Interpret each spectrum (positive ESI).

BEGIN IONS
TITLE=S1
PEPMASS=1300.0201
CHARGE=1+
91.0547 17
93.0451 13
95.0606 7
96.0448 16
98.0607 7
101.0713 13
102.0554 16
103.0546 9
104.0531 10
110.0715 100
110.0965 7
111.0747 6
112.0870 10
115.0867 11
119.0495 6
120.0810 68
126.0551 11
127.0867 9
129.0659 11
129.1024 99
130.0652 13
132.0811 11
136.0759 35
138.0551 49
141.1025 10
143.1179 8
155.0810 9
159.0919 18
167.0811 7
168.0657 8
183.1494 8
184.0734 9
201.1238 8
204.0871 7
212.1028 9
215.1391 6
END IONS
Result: By mass alone: 159.0919 C10H11N2+, 136.0759 C8H10NO+, 132.0811 C9H10N+, 130.0652 C9H8N+, 129.0659 C5H9N2O2+, 120.0810 C8H10N+, 115.0867 C5H11N2O+, 112.0870 C5H10N3+, 110.0965 C7H12N+, 110.0715 C5H8N3+, 103.0546 C8H7+, 102.0554 C4H8NO2+, 101.0713 C4H9N2O+, 98.0607 C5H8NO+, 96.0448 C5H6NO+, 95.0606 C5H7N2+, 93.0451 C5H5N2+, 91.0547 C7H7+. Formula: undetermined. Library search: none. It comes off at 2.7 min.

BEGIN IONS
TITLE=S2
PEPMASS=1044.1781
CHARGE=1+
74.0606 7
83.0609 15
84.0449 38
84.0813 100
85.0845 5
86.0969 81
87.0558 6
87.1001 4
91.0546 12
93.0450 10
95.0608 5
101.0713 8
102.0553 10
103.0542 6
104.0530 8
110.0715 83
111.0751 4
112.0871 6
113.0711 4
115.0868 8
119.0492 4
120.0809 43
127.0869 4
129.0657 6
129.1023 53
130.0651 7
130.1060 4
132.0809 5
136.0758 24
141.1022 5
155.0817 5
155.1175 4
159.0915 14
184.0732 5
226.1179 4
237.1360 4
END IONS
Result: By mass alone: 159.0915 C10H11N2+, 132.0809 C9H10N+, 130.0651 C9H8N+, 129.0657 C5H9N2O2+, 120.0809 C8H10N+, 115.0868 C5H11N2O+, 112.0871 C5H10N3+, 110.0715 C5H8N3+, 103.0542 C8H7+, 102.0553 C4H8NO2+, 101.0713 C4H9N2O+, 95.0608 C5H7N2+, 93.0450 C5H5N2+, 91.0546 C7H7+, 87.0558 C3H7N2O+, 86.0969 C5H12N+, 84.0813 C5H10N+, 84.0449 C4H6NO+, 83.0609 C4H7N2+, 74.0606 C3H8NO+. Formula: undetermined. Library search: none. It comes off at 2.6 min.

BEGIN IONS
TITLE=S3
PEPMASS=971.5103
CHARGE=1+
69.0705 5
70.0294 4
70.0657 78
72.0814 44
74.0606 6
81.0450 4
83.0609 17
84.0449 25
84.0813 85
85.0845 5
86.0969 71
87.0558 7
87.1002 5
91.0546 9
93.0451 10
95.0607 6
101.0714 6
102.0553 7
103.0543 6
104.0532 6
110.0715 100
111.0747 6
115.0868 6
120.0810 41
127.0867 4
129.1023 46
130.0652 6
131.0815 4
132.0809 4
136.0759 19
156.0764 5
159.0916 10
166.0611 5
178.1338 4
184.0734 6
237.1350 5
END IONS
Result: By mass alone: 159.0916 C10H11N2+, 156.0764 C6H10N3O2+, 136.0759 C8H10NO+, 130.0652 C9H8N+, 120.0810 C8H10N+, 115.0868 C5H11N2O+, 110.0715 C5H8N3+, 103.0543 C8H7+, 102.0553 C4H8NO2+, 101.0714 C4H9N2O+, 95.0607 C5H7N2+, 93.0451 C5H5N2+, 91.0546 C7H7+, 87.0558 C3H7N2O+, 86.0969 C5H12N+, 84.0813 C5H10N+, 84.0449 C4H6NO+, 83.0609 C4H7N2+, 74.0606 C3H8NO+, 72.0814 C4H10N+, 70.0657 C4H8N+. Formula: undetermined. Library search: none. It comes off at 2.7 min.

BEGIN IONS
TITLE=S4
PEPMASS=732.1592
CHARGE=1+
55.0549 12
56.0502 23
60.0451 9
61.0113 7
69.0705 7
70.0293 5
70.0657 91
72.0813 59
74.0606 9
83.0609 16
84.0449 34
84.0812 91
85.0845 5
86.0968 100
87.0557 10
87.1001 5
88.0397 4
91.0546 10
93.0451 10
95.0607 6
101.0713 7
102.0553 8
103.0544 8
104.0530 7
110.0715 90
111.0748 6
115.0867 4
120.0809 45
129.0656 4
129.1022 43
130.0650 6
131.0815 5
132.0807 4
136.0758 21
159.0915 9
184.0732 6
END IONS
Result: By mass alone: 159.0915 C10H11N2+, 130.0650 C9H8N+, 120.0809 C8H10N+, 110.0715 C5H8N3+, 103.0544 C8H7+, 102.0553 C4H8NO2+, 101.0713 C4H9N2O+, 95.0607 C5H7N2+, 93.0451 C5H5N2+, 91.0546 C7H7+, 87.0557 C3H7N2O+, 86.0968 C5H12N+, 84.0812 C5H10N+, 84.0449 C4H6NO+, 83.0609 C4H7N2+, 74.0606 C3H8NO+, 72.0813 C4H10N+, 70.0657 C4H8N+, 69.0705 C5H9+, 60.0451 C2H6NO+, 56.0502 C3H6N+, 55.0549 C4H7+. Formula: undetermined. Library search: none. It comes off at 2.6 min.

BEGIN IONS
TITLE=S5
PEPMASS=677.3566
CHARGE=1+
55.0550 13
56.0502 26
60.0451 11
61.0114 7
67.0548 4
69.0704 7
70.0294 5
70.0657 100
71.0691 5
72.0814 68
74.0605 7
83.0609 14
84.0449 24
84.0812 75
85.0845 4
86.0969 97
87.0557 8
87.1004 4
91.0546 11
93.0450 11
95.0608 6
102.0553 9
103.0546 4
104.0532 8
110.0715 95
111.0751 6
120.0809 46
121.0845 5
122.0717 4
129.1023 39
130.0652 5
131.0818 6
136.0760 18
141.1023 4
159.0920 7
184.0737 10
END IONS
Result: By mass alone: 159.0920 C10H11N2+, 136.0760 C8H10NO+, 131.0818 C5H11N2O2+, 120.0809 C8H10N+, 110.0715 C5H8N3+, 102.0553 C4H8NO2+, 95.0608 C5H7N2+, 93.0450 C5H5N2+, 91.0546 C7H7+, 87.0557 C3H7N2O+, 86.0969 C5H12N+, 84.0812 C5H10N+, 84.0449 C4H6NO+, 83.0609 C4H7N2+, 74.0605 C3H8NO+, 72.0814 C4H10N+, 70.0657 C4H8N+, 70.0294 C3H4NO+, 69.0704 C5H9+, 60.0451 C2H6NO+, 56.0502 C3H6N+, 55.0550 C4H7+. Formula: undetermined. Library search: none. It comes off at 5.8 min.

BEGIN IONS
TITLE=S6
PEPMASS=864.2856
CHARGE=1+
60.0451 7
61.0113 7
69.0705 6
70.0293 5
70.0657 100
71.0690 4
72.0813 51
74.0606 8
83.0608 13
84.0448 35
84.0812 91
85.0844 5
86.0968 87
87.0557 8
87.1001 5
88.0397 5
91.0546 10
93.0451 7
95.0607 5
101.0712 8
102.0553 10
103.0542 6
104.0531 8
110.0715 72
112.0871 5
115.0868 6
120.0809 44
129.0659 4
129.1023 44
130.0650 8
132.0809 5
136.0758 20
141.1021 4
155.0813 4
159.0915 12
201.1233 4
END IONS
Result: By mass alone: 159.0915 C10H11N2+, 130.0650 C9H8N+, 120.0809 C8H10N+, 115.0868 C5H11N2O+, 110.0715 C5H8N3+, 103.0542 C8H7+, 102.0553 C4H8NO2+, 101.0712 C4H9N2O+, 93.0451 C5H5N2+, 91.0546 C7H7+, 88.0397 C3H6NO2+, 87.0557 C3H7N2O+, 86.0968 C5H12N+, 84.0812 C5H10N+, 84.0448 C4H6NO+, 83.0608 C4H7N2+, 74.0606 C3H8NO+, 72.0813 C4H10N+, 70.0657 C4H8N+, 69.0705 C5H9+, 60.0451 C2H6NO+. Formula: undetermined. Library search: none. It comes off at 2.6 min.

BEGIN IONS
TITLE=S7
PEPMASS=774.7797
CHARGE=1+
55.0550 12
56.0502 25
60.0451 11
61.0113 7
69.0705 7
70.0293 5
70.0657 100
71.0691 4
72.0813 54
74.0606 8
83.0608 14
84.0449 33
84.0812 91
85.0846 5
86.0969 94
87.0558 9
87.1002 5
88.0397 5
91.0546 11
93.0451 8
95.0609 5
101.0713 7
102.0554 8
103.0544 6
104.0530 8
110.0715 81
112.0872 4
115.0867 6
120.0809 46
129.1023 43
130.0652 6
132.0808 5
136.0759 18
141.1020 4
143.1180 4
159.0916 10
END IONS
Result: By mass alone: 159.0916 C10H11N2+, 132.0808 C9H10N+, 130.0652 C9H8N+, 120.0809 C8H10N+, 115.0867 C5H11N2O+, 110.0715 C5H8N3+, 103.0544 C8H7+, 102.0554 C4H8NO2+, 101.0713 C4H9N2O+, 93.0451 C5H5N2+, 91.0546 C7H7+, 87.0558 C3H7N2O+, 86.0969 C5H12N+, 84.0812 C5H10N+, 84.0449 C4H6NO+, 83.0608 C4H7N2+, 74.0606 C3H8NO+, 72.0813 C4H10N+, 70.0657 C4H8N+, 70.0293 C3H4NO+, 69.0705 C5H9+, 60.0451 C2H6NO+, 56.0502 C3H6N+, 55.0550 C4H7+. Formula: undetermined. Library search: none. It comes off at 2.6 min.

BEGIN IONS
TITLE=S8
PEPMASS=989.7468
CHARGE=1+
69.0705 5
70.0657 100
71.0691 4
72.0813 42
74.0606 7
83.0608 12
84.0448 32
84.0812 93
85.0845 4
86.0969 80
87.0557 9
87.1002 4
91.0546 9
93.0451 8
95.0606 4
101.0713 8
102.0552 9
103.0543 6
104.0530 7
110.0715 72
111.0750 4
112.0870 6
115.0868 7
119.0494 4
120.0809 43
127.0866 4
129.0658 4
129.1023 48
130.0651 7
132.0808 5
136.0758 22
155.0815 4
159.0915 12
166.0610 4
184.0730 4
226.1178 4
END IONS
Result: By mass alone: 159.0915 C10H11N2+, 132.0808 C9H10N+, 130.0651 C9H8N+, 120.0809 C8H10N+, 115.0868 C5H11N2O+, 112.0870 C5H10N3+, 110.0715 C5H8N3+, 103.0543 C8H7+, 102.0552 C4H8NO2+, 101.0713 C4H9N2O+, 93.0451 C5H5N2+, 91.0546 C7H7+, 87.0557 C3H7N2O+, 86.0969 C5H12N+, 84.0812 C5H10N+, 84.0448 C4H6NO+, 83.0608 C4H7N2+, 74.0606 C3H8NO+, 72.0813 C4H10N+, 70.0657 C4H8N+, 69.0705 C5H9+. Formula: undetermined. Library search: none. It comes off at 2.6 min.

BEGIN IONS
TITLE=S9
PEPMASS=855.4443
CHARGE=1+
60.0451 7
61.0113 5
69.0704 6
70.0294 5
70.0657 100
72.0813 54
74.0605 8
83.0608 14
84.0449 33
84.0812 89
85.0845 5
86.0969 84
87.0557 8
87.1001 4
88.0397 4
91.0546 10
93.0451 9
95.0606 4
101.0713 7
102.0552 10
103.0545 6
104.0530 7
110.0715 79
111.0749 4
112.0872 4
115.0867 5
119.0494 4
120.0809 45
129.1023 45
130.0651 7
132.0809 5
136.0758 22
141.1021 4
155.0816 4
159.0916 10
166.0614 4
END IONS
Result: By mass alone: 159.0916 C10H11N2+, 130.0651 C9H8N+, 120.0809 C8H10N+, 115.0867 C5H11N2O+, 110.0715 C5H8N3+, 103.0545 C8H7+, 102.0552 C4H8NO2+, 101.0713 C4H9N2O+, 93.0451 C5H5N2+, 91.0546 C7H7+, 87.0557 C3H7N2O+, 86.0969 C5H12N+, 84.0812 C5H10N+, 84.0449 C4H6NO+, 83.0608 C4H7N2+, 74.0605 C3H8NO+, 72.0813 C4H10N+, 70.0657 C4H8N+, 69.0704 C5H9+, 60.0451 C2H6NO+. Formula: undetermined. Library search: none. It comes off at 2.6 min.

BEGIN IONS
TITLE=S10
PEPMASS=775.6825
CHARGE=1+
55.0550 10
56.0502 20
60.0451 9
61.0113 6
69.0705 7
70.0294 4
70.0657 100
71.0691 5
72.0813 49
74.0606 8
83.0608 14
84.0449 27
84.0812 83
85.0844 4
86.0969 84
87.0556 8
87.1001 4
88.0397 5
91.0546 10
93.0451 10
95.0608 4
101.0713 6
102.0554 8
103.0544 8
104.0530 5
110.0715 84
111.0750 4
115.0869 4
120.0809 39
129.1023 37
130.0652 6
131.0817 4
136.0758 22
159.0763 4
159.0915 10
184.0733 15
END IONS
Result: By mass alone: 159.0915 C10H11N2+, 130.0652 C9H8N+, 120.0809 C8H10N+, 110.0715 C5H8N3+, 103.0544 C8H7+, 102.0554 C4H8NO2+, 101.0713 C4H9N2O+, 93.0451 C5H5N2+, 91.0546 C7H7+, 88.0397 C3H6NO2+, 87.0556 C3H7N2O+, 86.0969 C5H12N+, 84.0812 C5H10N+, 84.0449 C4H6NO+, 83.0608 C4H7N2+, 74.0606 C3H8NO+, 72.0813 C4H10N+, 70.0657 C4H8N+, 69.0705 C5H9+, 60.0451 C2H6NO+, 56.0502 C3H6N+, 55.0550 C4H7+. Formula: undetermined. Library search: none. It comes off at 5.8 min.

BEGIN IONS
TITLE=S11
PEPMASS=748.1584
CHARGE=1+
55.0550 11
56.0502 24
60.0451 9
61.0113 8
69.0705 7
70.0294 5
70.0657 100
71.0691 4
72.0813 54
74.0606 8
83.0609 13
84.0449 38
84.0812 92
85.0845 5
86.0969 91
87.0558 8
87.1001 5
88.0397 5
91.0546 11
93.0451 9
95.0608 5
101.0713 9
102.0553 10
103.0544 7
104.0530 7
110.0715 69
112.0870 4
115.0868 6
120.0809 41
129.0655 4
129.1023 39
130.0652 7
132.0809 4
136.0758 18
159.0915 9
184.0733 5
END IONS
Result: By mass alone: 159.0915 C10H11N2+, 130.0652 C9H8N+, 120.0809 C8H10N+, 115.0868 C5H11N2O+, 110.0715 C5H8N3+, 103.0544 C8H7+, 102.0553 C4H8NO2+, 101.0713 C4H9N2O+, 93.0451 C5H5N2+, 91.0546 C7H7+, 88.0397 C3H6NO2+, 87.0558 C3H7N2O+, 86.0969 C5H12N+, 84.0812 C5H10N+, 84.0449 C4H6NO+, 83.0609 C4H7N2+, 74.0606 C3H8NO+, 72.0813 C4H10N+, 70.0657 C4H8N+, 70.0294 C3H4NO+, 69.0705 C5H9+, 60.0451 C2H6NO+, 56.0502 C3H6N+, 55.0550 C4H7+. Formula: undetermined. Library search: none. It comes off at 2.6 min.

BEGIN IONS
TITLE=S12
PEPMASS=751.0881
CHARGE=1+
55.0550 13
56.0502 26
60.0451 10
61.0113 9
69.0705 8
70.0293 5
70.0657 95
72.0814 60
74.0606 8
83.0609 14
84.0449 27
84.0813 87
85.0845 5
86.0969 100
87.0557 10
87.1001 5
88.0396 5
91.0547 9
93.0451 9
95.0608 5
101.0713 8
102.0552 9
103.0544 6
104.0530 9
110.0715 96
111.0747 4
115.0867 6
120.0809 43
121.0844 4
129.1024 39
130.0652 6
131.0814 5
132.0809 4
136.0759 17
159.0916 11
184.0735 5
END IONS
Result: By mass alone: 159.0916 C10H11N2+, 130.0652 C9H8N+, 120.0809 C8H10N+, 115.0867 C5H11N2O+, 110.0715 C5H8N3+, 103.0544 C8H7+, 102.0552 C4H8NO2+, 101.0713 C4H9N2O+, 93.0451 C5H5N2+, 91.0547 C7H7+, 87.0557 C3H7N2O+, 86.0969 C5H12N+, 84.0813 C5H10N+, 84.0449 C4H6NO+, 83.0609 C4H7N2+, 74.0606 C3H8NO+, 72.0814 C4H10N+, 70.0657 C4H8N+, 69.0705 C5H9+, 60.0451 C2H6NO+, 56.0502 C3H6N+, 55.0550 C4H7+. Formula: undetermined. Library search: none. It comes off at 2.7 min.

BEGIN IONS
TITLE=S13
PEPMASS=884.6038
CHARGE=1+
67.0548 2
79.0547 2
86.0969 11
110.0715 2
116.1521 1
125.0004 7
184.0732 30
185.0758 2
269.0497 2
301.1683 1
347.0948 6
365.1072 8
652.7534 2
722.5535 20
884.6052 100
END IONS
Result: Losses from the precursor: C6H10O5 to 722.5535. By mass alone: 110.0715 C5H8N3+, 86.0969 C5H12N+, 79.0547 C6H7+, 67.0548 C5H7+. Formula: undetermined. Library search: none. It comes off at 3.8 min.

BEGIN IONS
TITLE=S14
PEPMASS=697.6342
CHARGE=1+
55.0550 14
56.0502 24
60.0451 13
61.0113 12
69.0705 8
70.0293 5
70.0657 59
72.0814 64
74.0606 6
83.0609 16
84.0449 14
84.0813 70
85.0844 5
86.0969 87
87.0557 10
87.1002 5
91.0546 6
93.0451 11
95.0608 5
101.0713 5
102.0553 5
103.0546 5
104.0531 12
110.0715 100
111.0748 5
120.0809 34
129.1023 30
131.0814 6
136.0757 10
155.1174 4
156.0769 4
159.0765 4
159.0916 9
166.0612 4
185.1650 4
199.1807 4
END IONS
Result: By mass alone: 159.0916 C10H11N2+, 131.0814 C5H11N2O2+, 120.0809 C8H10N+, 110.0715 C5H8N3+, 102.0553 C4H8NO2+, 101.0713 C4H9N2O+, 95.0608 C5H7N2+, 93.0451 C5H5N2+, 91.0546 C7H7+, 87.0557 C3H7N2O+, 86.0969 C5H12N+, 84.0813 C5H10N+, 84.0449 C4H6NO+, 83.0609 C4H7N2+, 74.0606 C3H8NO+, 72.0814 C4H10N+, 70.0657 C4H8N+, 69.0705 C5H9+, 60.0451 C2H6NO+, 56.0502 C3H6N+, 55.0550 C4H7+. Formula: undetermined. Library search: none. It comes off at 5.8 min.

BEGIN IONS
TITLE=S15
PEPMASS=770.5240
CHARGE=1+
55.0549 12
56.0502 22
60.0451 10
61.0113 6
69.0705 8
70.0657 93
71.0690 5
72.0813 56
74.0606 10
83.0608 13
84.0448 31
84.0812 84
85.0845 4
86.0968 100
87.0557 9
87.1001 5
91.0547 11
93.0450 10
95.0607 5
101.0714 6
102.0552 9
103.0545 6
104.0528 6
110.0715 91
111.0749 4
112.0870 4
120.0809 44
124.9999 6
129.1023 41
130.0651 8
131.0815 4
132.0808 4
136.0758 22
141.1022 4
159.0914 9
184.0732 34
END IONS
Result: By mass alone: 159.0914 C10H11N2+, 130.0651 C9H8N+, 120.0809 C8H10N+, 110.0715 C5H8N3+, 103.0545 C8H7+, 102.0552 C4H8NO2+, 101.0714 C4H9N2O+, 95.0607 C5H7N2+, 93.0450 C5H5N2+, 91.0547 C7H7+, 87.0557 C3H7N2O+, 86.0968 C5H12N+, 84.0812 C5H10N+, 84.0448 C4H6NO+, 83.0608 C4H7N2+, 74.0606 C3H8NO+, 72.0813 C4H10N+, 70.0657 C4H8N+, 69.0705 C5H9+, 60.0451 C2H6NO+, 56.0502 C3H6N+, 55.0549 C4H7+. Formula: undetermined. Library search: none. It comes off at 5.8 min.

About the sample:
Species: Golden Syrian hamster
MS platform: Q Exactive Plus
Run details: treatment: antibiotics; method: C8 column, positive mode, Q Exactive Plus; health: infected with Leishmania donovani; material: spleen
Title: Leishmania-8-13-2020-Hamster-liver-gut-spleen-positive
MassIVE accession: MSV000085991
